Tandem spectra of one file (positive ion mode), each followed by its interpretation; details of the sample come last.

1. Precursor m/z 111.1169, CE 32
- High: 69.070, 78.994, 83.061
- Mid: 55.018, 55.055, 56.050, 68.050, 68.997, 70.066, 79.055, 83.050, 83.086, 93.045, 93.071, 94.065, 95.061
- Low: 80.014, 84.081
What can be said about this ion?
Losses from the precursor: C2H4 to 83.086, C3H6 to 69.070, C4H8 to 55.055. Small ions: 83.086 C6H11+, 69.070 C5H9+, 55.055 C4H7+. No formula scored well. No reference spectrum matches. Retention time: 905 s.

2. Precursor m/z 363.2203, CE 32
- High: 73.029 [C3H5O2+], 105.001 [C3H5O2S+], 331.156
- Mid: 57.070 [C4H9+], 71.086 [C5H11+], 80.948, 85.102 [C6H13+], 177.022 [C6H9O4S+], 218.875, 273.119, 334.941
Annotation?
Tentative composition C18H35O5S+. Confidence 0.80. Retention time: 908 s.
Structure candidates for C18H34O5S [M+H]+, most likely first: 0.17 CCCCCCCCCCCCOC(=O)CCS(=O)CCC(=O)O (in silico) | 0.83 not listed

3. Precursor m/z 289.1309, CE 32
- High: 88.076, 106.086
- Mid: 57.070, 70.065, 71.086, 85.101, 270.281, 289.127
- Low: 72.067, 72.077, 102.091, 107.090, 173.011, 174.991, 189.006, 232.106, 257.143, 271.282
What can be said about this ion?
Small ions: 106.086 C4H12NO2+, 102.091 C5H12NO+, 88.076 C4H10NO+, 85.101 C6H13+, 71.086 C5H11+, 70.065 C4H8N+, 57.070 C4H9+. Possible markers: 70.065 (proline immonium). Candidate ion formulas, none certain: C12H22N2O4P+, score 0.29. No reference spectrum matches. The spectrum may be mixed. Retention time: 909 s.

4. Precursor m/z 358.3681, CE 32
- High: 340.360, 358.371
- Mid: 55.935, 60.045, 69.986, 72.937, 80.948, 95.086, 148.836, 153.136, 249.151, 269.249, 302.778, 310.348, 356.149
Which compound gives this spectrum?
Small ions: 95.086 C7H11+, 60.045 C2H6NO+. No formula scored well. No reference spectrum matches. Retention time: 909 s.

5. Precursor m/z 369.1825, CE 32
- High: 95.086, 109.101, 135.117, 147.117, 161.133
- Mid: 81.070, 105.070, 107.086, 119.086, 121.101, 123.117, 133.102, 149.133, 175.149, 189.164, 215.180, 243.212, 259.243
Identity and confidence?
Candidate ion formulas, none certain: C19H30O5P+, score 0.84. Under C19H30O5P+: fragments: 243.212 C18H27+, 215.180 C16H23+, 189.164 C14H21+, 175.149 C13H19+, 161.133 C12H17+, 149.133 C11H17+, 147.117 C11H15+, 135.117 C10H15+, 133.102 C10H13+, 123.117 C9H15+, 121.101 C9H13+, 119.086 C9H11+, 109.101 C8H13+, 107.086 C8H11+, 105.070 C8H9+, 95.086 C7H11+, 81.070 C6H9+. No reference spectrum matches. The spectrum may be mixed. Retention time: 912 s.

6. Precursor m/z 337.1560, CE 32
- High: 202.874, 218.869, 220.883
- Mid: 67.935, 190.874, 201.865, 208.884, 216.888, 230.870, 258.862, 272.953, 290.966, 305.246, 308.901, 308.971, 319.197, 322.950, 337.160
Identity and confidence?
No formula scored well. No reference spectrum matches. The spectrum may be mixed. Retention time: 914 s.

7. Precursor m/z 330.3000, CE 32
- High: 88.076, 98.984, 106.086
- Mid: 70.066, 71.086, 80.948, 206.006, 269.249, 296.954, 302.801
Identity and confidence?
Small ions: 106.086 C4H12NO2+, 88.076 C4H10NO+, 71.086 C5H11+, 70.066 C4H8N+. Possible markers: 70.066 (proline immonium). No formula scored well. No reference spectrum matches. Retention time: 921 s.

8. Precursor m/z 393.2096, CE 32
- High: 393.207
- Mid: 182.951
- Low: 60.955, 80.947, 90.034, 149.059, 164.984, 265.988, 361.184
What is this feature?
Losses from the precursor: CH4O to 361.184. Small ions: 90.034 C6H4N+. No formula scored well. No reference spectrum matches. Retention time: 922 s.

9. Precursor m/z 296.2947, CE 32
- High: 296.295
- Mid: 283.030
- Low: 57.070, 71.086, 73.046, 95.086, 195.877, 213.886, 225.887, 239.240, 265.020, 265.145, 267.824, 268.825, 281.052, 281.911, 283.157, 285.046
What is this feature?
The ion is C19H38NO+. A better scan would help confirm this. Retention time: 930 s.

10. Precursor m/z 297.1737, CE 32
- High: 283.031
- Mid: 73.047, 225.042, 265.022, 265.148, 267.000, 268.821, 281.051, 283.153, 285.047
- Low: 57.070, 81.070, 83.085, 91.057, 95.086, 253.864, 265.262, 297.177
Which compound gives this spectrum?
Small ions: 95.086 C7H11+, 83.085 C6H11+, 81.070 C6H9+, 57.070 C4H9+. No formula scored well. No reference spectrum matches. The spectrum may be mixed. Retention time: 930 s.

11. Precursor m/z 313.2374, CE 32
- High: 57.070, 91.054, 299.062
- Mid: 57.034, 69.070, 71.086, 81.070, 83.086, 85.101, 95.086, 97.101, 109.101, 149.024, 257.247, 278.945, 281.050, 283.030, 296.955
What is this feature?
Small ions: 109.101 C8H13+, 97.101 C7H13+, 95.086 C7H11+, 91.054 C7H7+, 85.101 C6H13+, 83.086 C6H11+, 81.070 C6H9+, 71.086 C5H11+, 69.070 C5H9+, 57.070 C4H9+, 57.034 C3H5O+. Possible markers: 91.054 (benzyl or tropylium). No formula scored well. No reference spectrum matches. The spectrum may be mixed. Retention time: 933 s.

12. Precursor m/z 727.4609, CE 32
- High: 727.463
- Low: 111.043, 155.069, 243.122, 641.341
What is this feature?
Tentative composition C37H68NaO12+. A better scan would help confirm this. Retention time: 936 s.

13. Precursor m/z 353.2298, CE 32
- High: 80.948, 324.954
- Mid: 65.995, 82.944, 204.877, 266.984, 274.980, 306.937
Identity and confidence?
Tentative composition C18H34NaO5+. Another ion of the same compound would help confirm this. The spectrum may be mixed. Retention time: 938 s.

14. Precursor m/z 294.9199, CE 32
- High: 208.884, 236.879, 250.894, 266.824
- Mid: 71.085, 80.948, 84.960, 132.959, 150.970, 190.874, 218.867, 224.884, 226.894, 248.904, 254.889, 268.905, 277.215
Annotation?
Reads as inorganic or metal-containing ion. Confidence 0.80. The spectrum may be mixed. Retention time: 938 s.

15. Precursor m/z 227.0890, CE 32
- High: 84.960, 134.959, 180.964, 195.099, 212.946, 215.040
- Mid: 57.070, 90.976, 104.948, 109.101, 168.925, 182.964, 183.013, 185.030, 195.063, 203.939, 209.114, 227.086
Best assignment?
Small ions: 57.070 C4H9+. No formula scored well. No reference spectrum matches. The spectrum may be mixed. Retention time: 940 s.

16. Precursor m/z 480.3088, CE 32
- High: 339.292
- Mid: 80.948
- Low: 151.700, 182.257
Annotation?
The ion is C23H47NO7P+. A better scan would help confirm this. Retention time: 946 s.

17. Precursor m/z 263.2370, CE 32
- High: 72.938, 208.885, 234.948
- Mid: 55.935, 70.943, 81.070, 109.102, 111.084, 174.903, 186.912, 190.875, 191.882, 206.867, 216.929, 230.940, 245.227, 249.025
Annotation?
Losses from the precursor: H2O to 245.227. Small ions: 81.070 C6H9+. No formula scored well. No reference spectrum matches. The spectrum may be mixed. Retention time: 949 s.

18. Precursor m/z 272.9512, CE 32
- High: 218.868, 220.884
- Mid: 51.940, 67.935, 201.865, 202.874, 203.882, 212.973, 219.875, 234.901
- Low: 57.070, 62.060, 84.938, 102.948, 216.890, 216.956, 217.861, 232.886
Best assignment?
Reads as inorganic or metal-containing ion. Confidence 0.80. The spectrum may be mixed. Retention time: 951 s.

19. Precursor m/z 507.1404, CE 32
- High: 123.024 [C7H4FO+], 507.140 [C32H21F2O4+ (precursor)]
- Mid: 411.098
- Low: 80.948, 82.945, 113.937, 123.004, 126.087, 339.290, 343.098, 473.181
What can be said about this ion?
Tentative composition C32H21F2O4+. Confidence 0.54. Retention time: 952 s.
Structure candidates for C32H20F2O4 [M+H]+, most likely first: 0.41 O=C(c1ccc(F)cc1)c1ccc(Oc2ccc(Oc3ccc(C(=O)c4ccc(F)cc4)cc3)cc2)cc1 | 0.59 not listed

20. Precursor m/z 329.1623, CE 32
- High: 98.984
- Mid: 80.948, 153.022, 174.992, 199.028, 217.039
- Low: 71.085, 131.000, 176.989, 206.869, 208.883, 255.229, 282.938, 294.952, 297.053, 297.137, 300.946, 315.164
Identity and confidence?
Candidate ion formulas, none certain: C15H26N2O4P+, score 0.31. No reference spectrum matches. The spectrum may be mixed. Retention time: 952 s.

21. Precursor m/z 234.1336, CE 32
- High: 145.050 [C6H9O4+ (loss of C4H11NO)]
- Mid: 80.948, 90.948, 99.045 [C5H7O2+], 106.964, 173.972, 174.006, 202.048, 219.974, 234.135 [C10H20NO5+ (precursor)]
- Low: 55.935, 72.938, 155.963, 191.981
Best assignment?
Tentative composition C10H20NO5+. Confidence 0.79. Retention time: 953 s.

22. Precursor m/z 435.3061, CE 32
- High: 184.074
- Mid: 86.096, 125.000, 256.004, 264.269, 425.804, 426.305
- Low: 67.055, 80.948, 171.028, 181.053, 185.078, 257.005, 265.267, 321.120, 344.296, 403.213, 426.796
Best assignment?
Small ions: 86.096 C5H12N+, 67.055 C5H7+. No formula scored well. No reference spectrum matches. Retention time: 957 s.

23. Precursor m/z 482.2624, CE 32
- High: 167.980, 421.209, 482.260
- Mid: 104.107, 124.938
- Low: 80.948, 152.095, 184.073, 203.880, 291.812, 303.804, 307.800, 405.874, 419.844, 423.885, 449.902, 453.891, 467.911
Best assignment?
Small ions: 104.107 C5H14NO+. Candidate ion formulas, none certain: C25H37N3NaO5+, score 0.12. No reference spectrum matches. Retention time: 960 s.

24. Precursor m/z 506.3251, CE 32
- High: 104.107 [C5H14NO+], 365.304
- Mid: 62.060 [C2H8NO+], 80.948, 82.944, 86.097 [C5H12N+], 95.084, 125.000 [C2H6O4P+], 181.025 [C5H10O5P+], 184.074 [C5H15NO4P+]
Best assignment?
The ion is C25H49NO7P+. Confidence 1.00. Retention time: 965 s.

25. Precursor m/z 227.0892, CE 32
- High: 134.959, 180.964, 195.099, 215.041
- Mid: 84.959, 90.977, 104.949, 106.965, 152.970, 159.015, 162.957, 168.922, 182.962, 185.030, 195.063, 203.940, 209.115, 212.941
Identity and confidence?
No formula scored well. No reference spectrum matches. The spectrum may be mixed. Retention time: 967 s.

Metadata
Source: Homo sapiens
MS platform: Thermo Q Exactive HF-X Orbitrap
Clinical group: low semen quality
Material: seminal plasma
Birth outcome: Not-live birth
Sample metadata: seminal quality: LSQ; chromatography: Reversed phase; Acquity UPLC HSS T3 C18 (100 x 2.1mm, 1.8um)
Study: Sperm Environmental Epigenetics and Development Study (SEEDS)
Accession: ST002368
